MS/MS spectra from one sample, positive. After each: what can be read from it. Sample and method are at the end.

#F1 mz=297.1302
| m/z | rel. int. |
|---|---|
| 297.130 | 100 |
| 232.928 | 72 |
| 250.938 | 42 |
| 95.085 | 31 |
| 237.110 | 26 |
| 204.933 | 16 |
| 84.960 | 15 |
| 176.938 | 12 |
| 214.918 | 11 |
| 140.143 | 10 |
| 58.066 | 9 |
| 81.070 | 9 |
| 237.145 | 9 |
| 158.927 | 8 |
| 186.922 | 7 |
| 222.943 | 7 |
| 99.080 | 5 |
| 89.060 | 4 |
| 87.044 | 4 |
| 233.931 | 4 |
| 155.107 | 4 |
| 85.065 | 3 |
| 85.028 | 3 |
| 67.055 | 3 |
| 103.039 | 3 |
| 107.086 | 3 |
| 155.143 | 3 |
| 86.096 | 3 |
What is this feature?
Reads as inorganic or metal-containing ion. (p = 0.80). Eluted at 4.3 min.

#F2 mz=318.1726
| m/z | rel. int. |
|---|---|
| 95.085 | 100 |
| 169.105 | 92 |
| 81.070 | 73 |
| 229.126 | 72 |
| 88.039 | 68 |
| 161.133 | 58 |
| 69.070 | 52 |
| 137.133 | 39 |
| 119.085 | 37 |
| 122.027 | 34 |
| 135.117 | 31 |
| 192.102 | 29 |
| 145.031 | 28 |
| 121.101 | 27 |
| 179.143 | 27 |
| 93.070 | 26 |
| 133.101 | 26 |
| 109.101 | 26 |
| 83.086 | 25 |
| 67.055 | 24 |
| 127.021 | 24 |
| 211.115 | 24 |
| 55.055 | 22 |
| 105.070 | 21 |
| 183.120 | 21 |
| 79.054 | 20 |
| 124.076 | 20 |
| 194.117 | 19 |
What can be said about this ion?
Ion C15H28NO4S+, likely [M+H]+ of C15H27NO4S; structure open. (p = 0.75). Eluted at 4.3 min.
Possible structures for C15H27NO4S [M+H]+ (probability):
- CCCCCCC=CCC(CC(=O)O)SCC(N)C(=O)O (in silico), p=5%
- CCCCCCCC1CC(SCC(N)C(=O)O)CC(=O)O1 (in silico), p=5%
- other, p=90%
Peak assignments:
- m/z 55.055 C4H7+
- m/z 67.055 C5H7+
- m/z 69.070 C5H9+
- m/z 79.054 C6H7+
- m/z 81.070 C6H9+
- m/z 83.086 C6H11+
- m/z 88.039 C3H6NO2+
- m/z 93.070 C7H9+
- m/z 95.085 C7H11+
- m/z 105.070 C8H9+
- m/z 109.101 C8H13+
- m/z 119.085 C9H11+ (loss of C6H17NO4S)
- m/z 121.101 C9H13+ (loss of C6H15NO4S)
- m/z 122.027 C3H8NO2S+ (loss of C12H20O2)
- m/z 124.076 C7H10NO+ (loss of C8H18O3S)
- m/z 127.021 C6H7OS+ (loss of C9H21NO3)
- m/z 135.117 C10H15+ (loss of C5H13NO4S)
- m/z 137.133 C10H17+ (loss of C5H11NO4S)
- m/z 145.031 C6H9O2S+ (loss of C9H19NO2)
- m/z 161.133 C12H17+ (loss of C3H11NO4S)
- m/z 169.105 C10H17S+ (loss of C5H11NO4)
- m/z 179.143 C12H19O+ (loss of C3H9NO3S)
- m/z 183.120 C11H19S+ (loss of C4H9NO4)
- m/z 194.117 C11H16NO2+ (loss of C4H12O2S)
- m/z 211.115 C12H19OS+ (loss of C3H9NO3)
- m/z 229.126 C12H21O2S+ (loss of C3H7NO2)

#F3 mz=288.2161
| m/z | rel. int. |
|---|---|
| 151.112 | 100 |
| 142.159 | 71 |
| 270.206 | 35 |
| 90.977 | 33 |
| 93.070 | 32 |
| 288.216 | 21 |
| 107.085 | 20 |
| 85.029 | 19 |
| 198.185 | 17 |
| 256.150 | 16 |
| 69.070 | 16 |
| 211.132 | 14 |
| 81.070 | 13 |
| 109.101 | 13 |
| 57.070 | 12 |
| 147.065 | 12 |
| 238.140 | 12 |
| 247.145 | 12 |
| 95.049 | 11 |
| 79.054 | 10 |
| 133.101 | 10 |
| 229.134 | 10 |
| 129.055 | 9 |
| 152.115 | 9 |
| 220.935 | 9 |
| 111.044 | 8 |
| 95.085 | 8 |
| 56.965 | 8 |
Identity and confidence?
Tentative composition C15H30NO4+. This scan alone may not settle the call. (p = 0.78). Eluted at 4.3 min.
Peak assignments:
- m/z 57.070 C4H9+
- m/z 69.070 C5H9+
- m/z 79.054 C6H7+
- m/z 81.070 C6H9+
- m/z 85.029 C4H5O2+
- m/z 93.070 C7H9+ (loss of C8H21NO4)
- m/z 95.049 C6H7O+ (loss of C9H23NO3)
- m/z 95.085 C7H11+ (loss of C8H19NO4)
- m/z 107.085 C8H11+ (loss of C7H19NO4)
- m/z 109.101 C8H13+ (loss of C7H17NO4)
- m/z 111.044 C6H7O2+ (loss of C9H23NO2)
- m/z 129.055 C6H9O3+ (loss of C9H21NO)
- m/z 142.159 C9H20N+ (loss of C6H10O4)
- m/z 147.065 C6H11O4+ (loss of C9H19N)
- m/z 151.112 C10H15O+ (loss of C5H15NO3)
- m/z 198.185 C12H24NO+ (loss of C3H6O3)
- m/z 211.132 C12H19O3+ (loss of C3H11NO)
- m/z 270.206 C15H28NO3+ (loss of H2O)
- m/z 288.216 C15H30NO4+ precursor

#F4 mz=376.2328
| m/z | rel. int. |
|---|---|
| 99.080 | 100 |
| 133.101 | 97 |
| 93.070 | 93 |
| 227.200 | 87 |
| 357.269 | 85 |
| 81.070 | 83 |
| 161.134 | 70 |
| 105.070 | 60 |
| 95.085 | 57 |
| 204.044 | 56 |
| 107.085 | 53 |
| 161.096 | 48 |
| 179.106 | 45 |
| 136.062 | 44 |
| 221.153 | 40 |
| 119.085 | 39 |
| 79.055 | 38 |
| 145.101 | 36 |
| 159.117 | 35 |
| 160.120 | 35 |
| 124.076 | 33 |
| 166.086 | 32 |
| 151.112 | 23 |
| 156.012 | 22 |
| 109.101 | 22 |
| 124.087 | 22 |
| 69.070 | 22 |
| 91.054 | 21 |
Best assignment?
Composition C18H34NO7+; not identified further. This scan alone may not settle the call. (p = 0.95). Eluted at 4.4 min.
Peak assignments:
- m/z 69.070 C5H9+
- m/z 79.055 C6H7+
- m/z 81.070 C6H9+
- m/z 91.054 C7H7+
- m/z 93.070 C7H9+
- m/z 95.085 C7H11+
- m/z 99.080 C6H11O+
- m/z 105.070 C8H9+
- m/z 107.085 C8H11+
- m/z 109.101 C8H13+
- m/z 119.085 C9H11+
- m/z 145.101 C11H13+
- m/z 151.112 C10H15O+
- m/z 159.117 C12H15+
- m/z 161.096 C11H13O+
- m/z 166.086 C9H12NO2+
- m/z 179.106 C11H15O2+ (loss of C7H19NO5)
- m/z 227.200 C14H27O2+ (loss of C4H7NO5)

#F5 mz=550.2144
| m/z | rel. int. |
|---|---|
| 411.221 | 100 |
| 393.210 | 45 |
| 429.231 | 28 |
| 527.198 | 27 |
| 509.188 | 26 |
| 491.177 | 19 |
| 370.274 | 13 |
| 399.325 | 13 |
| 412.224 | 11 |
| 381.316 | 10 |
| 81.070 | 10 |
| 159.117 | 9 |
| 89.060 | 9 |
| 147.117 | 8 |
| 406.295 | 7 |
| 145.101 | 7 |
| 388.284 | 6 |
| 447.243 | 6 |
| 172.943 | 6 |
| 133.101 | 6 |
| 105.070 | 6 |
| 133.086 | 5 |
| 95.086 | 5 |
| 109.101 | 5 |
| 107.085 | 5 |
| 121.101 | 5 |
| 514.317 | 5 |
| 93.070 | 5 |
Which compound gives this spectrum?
Low-mass fragments fit 159.117 C12H15+, 147.117 C11H15+, 145.101 C11H13+, 121.101 C9H13+, 109.101 C8H13+, 107.085 C8H11+, 105.070 C8H9+, 95.086 C7H11+, 89.060 C4H9O2+, 81.070 C6H9+. Eluted at 4.4 min.

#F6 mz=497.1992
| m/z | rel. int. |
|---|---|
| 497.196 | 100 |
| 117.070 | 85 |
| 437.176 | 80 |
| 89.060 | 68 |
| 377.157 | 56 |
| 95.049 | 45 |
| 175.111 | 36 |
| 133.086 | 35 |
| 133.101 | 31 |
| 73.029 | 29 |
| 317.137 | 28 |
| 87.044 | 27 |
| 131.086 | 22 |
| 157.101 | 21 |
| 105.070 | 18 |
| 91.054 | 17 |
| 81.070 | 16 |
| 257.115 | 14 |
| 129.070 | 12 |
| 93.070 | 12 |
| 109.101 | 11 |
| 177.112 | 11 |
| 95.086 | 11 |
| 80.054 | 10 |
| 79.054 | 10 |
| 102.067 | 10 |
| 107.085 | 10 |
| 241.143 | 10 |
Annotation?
Tentative composition C22H34NaO11+. (p = 0.56). Eluted at 4.4 min.
Peak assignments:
- m/z 73.029 C3H5O2+
- m/z 79.054 C6H7+
- m/z 81.070 C6H9+
- m/z 87.044 C4H7O2+
- m/z 89.060 C4H9O2+
- m/z 91.054 C7H7+
- m/z 93.070 C7H9+
- m/z 95.049 C6H7O+
- m/z 95.086 C7H11+
- m/z 105.070 C8H9+
- m/z 107.085 C8H11+
- m/z 109.101 C8H13+
- m/z 117.070 C9H9+
- m/z 129.070 C10H9+
- m/z 131.086 C10H11+
- m/z 157.101 C12H13+
- m/z 175.111 C12H15O+
- m/z 177.112 C8H17O4+
- m/z 241.143 C13H21O4+
- m/z 257.115 C14H18NaO3+
- m/z 317.137 C16H22NaO5+ (loss of C6H12O6)
- m/z 377.157 C18H26NaO7+ (loss of C4H8O4)
- m/z 497.196 C22H34NaO11+ precursor

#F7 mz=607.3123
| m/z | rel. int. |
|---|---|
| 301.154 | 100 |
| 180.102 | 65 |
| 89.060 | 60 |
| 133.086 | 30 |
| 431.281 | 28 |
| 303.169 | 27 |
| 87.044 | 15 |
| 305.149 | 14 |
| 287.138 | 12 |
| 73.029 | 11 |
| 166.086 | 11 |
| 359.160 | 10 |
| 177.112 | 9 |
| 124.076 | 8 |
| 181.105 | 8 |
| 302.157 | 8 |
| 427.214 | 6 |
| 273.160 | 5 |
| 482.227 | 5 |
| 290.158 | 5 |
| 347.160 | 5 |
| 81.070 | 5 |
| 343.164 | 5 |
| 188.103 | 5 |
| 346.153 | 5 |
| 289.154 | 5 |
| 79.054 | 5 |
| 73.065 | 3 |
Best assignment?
Ion C33H43N4O7+, likely [M+H]+ of C33H42N4O7; structure open. (p = 0.87). Eluted at 4.4 min.
Peak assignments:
- m/z 73.029 C3H5O2+
- m/z 79.054 C6H7+
- m/z 81.070 C6H9+
- m/z 87.044 C4H7O2+
- m/z 124.076 C7H10NO+
- m/z 166.086 C9H12NO2+
- m/z 180.102 C10H14NO2+
- m/z 188.103 C7H14N3O3+
- m/z 273.160 C16H21N2O2+
- m/z 287.138 C16H19N2O3+
- m/z 289.154 C16H21N2O3+
- m/z 301.154 C17H21N2O3+
- m/z 303.169 C17H23N2O3+
- m/z 305.149 C16H21N2O4+
- m/z 343.164 C19H23N2O4+
- m/z 347.160 C18H23N2O5+
- m/z 359.160 C19H23N2O5+
- m/z 431.281 C27H35N4O+ (loss of C6H8O6)
- m/z 482.227 C26H32N3O6+ (loss of C7H11NO)

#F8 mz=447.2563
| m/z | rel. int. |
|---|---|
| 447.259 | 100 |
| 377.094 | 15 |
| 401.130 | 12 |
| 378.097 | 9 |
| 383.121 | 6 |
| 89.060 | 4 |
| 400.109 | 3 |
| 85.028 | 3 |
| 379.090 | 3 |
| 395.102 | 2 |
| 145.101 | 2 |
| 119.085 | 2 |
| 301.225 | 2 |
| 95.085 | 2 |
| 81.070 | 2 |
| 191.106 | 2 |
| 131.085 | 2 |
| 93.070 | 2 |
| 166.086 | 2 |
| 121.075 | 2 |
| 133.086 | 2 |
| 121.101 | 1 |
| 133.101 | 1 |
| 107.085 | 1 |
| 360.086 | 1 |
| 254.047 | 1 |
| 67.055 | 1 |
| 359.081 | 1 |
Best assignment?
Tentative composition C20H40NaO9+. This ion alone may not settle the call. Eluted at 4.4 min.

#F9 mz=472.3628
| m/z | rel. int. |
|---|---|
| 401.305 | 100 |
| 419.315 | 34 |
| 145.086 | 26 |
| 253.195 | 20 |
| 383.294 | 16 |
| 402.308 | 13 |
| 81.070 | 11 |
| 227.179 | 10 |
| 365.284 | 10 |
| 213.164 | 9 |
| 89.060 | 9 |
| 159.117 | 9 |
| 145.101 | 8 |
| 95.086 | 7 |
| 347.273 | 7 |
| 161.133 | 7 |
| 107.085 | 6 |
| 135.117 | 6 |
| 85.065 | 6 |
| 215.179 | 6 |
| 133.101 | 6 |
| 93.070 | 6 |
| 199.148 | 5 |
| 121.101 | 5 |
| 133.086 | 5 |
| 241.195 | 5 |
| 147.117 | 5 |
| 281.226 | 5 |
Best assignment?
Ion C26H50NO6+, likely [M+NH4]+ of C26H46O6; structure open. Class: Steroids and steroid derivatives. (p = 0.88). Eluted at 4.4 min.
Possible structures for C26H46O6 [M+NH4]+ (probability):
- 27-Norcholestanehexol, CC(CCC(O)C(O)CO)C1CCC2C3C(O)CC4CC(O)CCC4(C)C3CC(O)C12C, p=44%
- other, p=56%
Peak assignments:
- m/z 81.070 C6H9+
- m/z 85.065 C5H9O+
- m/z 93.070 C7H9+
- m/z 95.086 C7H11+
- m/z 107.085 C8H11+
- m/z 121.101 C9H13+
- m/z 135.117 C10H15+
- m/z 145.086 C7H13O3+
- m/z 145.101 C11H13+
- m/z 147.117 C11H15+
- m/z 159.117 C12H15+
- m/z 161.133 C12H17+
- m/z 199.148 C15H19+
- m/z 213.164 C16H21+
- m/z 215.179 C16H23+
- m/z 227.179 C17H23+
- m/z 241.195 C18H25+
- m/z 253.195 C19H25+
- m/z 383.294 C26H39O2+ (loss of H11NO4)
- m/z 401.305 C26H41O3+ (loss of H9NO3)
- m/z 419.315 C26H43O4+ (loss of 2 H2O + NH3)

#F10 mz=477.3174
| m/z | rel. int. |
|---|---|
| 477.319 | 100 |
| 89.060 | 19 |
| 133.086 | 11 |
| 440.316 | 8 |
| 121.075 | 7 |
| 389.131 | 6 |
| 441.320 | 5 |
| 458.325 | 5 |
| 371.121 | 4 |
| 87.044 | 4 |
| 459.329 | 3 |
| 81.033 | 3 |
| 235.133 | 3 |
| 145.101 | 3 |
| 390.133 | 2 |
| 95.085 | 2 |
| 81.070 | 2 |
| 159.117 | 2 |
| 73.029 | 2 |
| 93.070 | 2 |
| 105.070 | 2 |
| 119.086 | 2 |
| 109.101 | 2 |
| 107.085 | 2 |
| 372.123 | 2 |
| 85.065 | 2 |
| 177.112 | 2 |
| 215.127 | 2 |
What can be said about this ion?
Tentatively 27-Norcholestanehexol, CC(CCC(O)C(O)CO)C1CCC2C3C(O)CC4CC(O)CCC4(C)C3CC(O)C12C or a related isomer (C26H46O6, [M+Na]+). This ion alone may not settle the call. (p = 0.51). Eluted at 4.4 min.
Peak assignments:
- m/z 73.029 C3H5O2+
- m/z 81.033 C5H5O+
- m/z 81.070 C6H9+
- m/z 85.065 C5H9O+
- m/z 87.044 C4H7O2+
- m/z 93.070 C7H9+
- m/z 95.085 C7H11+
- m/z 105.070 C8H9+
- m/z 107.085 C8H11+
- m/z 109.101 C8H13+
- m/z 119.086 C9H11+
- m/z 145.101 C11H13+
- m/z 159.117 C12H15+
- m/z 215.127 C11H19O4+
- m/z 235.133 C14H19O3+
- m/z 477.319 C26H46NaO6+ precursor

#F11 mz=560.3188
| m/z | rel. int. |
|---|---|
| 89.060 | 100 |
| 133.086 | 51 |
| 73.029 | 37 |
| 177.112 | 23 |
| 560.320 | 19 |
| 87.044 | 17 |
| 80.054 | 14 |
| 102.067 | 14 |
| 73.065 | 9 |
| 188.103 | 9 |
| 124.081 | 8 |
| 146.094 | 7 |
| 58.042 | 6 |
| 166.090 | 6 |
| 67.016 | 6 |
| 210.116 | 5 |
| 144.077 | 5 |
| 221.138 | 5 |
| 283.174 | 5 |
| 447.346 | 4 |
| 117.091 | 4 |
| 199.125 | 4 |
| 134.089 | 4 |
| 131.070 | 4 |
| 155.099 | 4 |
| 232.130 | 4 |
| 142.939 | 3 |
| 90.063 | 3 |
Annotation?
Low-mass fragments fit 144.077 C5H10N3O2+, 89.060 C4H9O2+, 87.044 C4H7O2+, 73.065 C4H9O+, 73.029 C3H5O2+. Often a marker: 89.060 (polyethylene glycol unit); isomers are possible. Eluted at 4.4 min.

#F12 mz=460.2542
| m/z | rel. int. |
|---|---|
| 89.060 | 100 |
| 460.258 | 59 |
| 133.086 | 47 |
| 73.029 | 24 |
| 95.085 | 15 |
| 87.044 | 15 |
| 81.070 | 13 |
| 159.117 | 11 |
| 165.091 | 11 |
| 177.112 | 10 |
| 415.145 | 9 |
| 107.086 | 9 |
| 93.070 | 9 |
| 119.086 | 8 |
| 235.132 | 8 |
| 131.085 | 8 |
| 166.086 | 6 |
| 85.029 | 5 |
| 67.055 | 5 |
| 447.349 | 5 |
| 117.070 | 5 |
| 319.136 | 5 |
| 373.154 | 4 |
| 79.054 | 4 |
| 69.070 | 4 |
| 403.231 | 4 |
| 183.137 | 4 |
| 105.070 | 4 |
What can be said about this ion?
Tentative formulas, best first: C22H38NO9+ (score 0.73, explains 93%). If C22H38NO9+: fragment formulas: 403.231 C20H35O8+, 235.132 C14H19O3+, 183.137 C11H19O2+, 177.112 C8H17O4+, 166.086 C9H12NO2+, 165.091 C10H13O2+, 159.117 C12H15+, 131.085 C10H11+, 119.086 C9H11+, 117.070 C9H9+, 107.086 C8H11+, 95.085 C7H11+, 93.070 C7H9+, 89.060 C4H9O2+, 87.044 C4H7O2+, 85.029 C4H5O2+, 81.070 C6H9+, 79.054 C6H7+, 73.029 C3H5O2+, 69.070 C5H9+, 67.055 C5H7+. Eluted at 4.4 min.

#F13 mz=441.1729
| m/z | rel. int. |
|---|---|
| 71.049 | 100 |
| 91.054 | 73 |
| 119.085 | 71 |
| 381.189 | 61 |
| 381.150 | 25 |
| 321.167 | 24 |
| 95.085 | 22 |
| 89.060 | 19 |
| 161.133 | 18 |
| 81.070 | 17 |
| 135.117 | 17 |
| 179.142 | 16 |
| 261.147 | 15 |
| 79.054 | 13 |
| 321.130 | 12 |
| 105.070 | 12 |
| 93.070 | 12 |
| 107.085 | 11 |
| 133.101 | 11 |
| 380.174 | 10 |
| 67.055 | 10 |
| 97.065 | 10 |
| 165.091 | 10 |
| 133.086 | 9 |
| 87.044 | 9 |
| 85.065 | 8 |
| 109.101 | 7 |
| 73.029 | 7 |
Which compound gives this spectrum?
Tentative formulas, best first: C19H30NaO10+ (score 0.53, explains 92%); C25H29O5S+ (score 0.30, explains 88%). Top candidate: [M+Na]+ of C19H30O10. If C19H30NaO10+: main product ions: 321.167 C16H26NaO5+, 321.130 C15H22NaO6+, 261.147 C14H22NaO3+, 179.142 C12H19O+, 165.091 C10H13O2+, 161.133 C12H17+, 135.117 C10H15+, 119.085 C9H11+, 109.101 C8H13+, 107.085 C8H11+, 105.070 C8H9+, 97.065 C6H9O+, 95.085 C7H11+, 93.070 C7H9+, 91.054 C7H7+, 89.060 C4H9O2+, 87.044 C4H7O2+, 85.065 C5H9O+, 81.070 C6H9+, 79.054 C6H7+, 73.029 C3H5O2+, 71.049 C4H7O+, 67.055 C5H7+. Eluted at 4.4 min.

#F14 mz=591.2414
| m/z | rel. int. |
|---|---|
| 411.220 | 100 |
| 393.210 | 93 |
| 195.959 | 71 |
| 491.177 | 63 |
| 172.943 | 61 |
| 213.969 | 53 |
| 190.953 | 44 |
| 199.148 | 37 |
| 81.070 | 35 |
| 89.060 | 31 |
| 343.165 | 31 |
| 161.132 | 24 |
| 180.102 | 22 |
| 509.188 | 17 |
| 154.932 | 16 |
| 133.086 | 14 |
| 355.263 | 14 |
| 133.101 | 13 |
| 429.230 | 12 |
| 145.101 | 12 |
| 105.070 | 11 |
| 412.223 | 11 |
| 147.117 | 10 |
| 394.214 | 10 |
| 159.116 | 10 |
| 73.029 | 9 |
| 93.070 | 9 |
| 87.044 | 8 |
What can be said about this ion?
Low-mass fragments fit 161.132 C12H17+, 159.116 C12H15+, 147.117 C11H15+, 145.101 C11H13+, 105.070 C8H9+, 93.070 C7H9+, 89.060 C4H9O2+, 87.044 C4H7O2+, 81.070 C6H9+, 73.029 C3H5O2+. Often a marker: 89.060 (polyethylene glycol unit); isomers are possible. Eluted at 4.4 min.

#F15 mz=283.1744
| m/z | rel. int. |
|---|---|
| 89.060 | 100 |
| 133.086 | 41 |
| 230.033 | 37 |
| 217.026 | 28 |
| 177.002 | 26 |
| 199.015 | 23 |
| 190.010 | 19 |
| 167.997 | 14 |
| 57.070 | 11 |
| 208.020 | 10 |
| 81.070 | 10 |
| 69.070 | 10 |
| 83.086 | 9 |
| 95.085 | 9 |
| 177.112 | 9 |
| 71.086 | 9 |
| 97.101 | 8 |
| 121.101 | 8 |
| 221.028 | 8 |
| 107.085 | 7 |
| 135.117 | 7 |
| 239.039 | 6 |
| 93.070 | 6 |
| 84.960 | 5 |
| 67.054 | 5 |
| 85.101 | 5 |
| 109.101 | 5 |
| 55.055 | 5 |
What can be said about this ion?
Ion C12H27O7+, likely [M+H]+ of C12H26O7; structure open. (p = 0.78). Eluted at 4.4 min.
Peak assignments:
- m/z 55.055 C4H7+
- m/z 57.070 C4H9+
- m/z 67.054 C5H7+
- m/z 69.070 C5H9+
- m/z 71.086 C5H11+
- m/z 81.070 C6H9+
- m/z 83.086 C6H11+
- m/z 85.101 C6H13+ (loss of C6H14O7)
- m/z 89.060 C4H9O2+ (loss of C8H18O5)
- m/z 93.070 C7H9+ (loss of C5H18O7)
- m/z 95.085 C7H11+ (loss of C5H16O7)
- m/z 97.101 C7H13+ (loss of C5H14O7)
- m/z 107.085 C8H11+ (loss of C4H16O7)
- m/z 109.101 C8H13+ (loss of C4H14O7)
- m/z 121.101 C9H13+ (loss of C3H14O7)
- m/z 135.117 C10H15+ (loss of C2H12O7)
- m/z 177.112 C8H17O4+ (loss of C4H10O3)

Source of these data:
Organism: Homo sapiens
MS platform: Q Exactive
Study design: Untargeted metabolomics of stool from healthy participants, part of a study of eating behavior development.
Material: stool
Extract: ethanol-water (9:1)
Method: C18 RP-UHPLC, Q Exactive, positive mode
Clinical group: healthy
Data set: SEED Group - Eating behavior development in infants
Keywords: Metabolomics
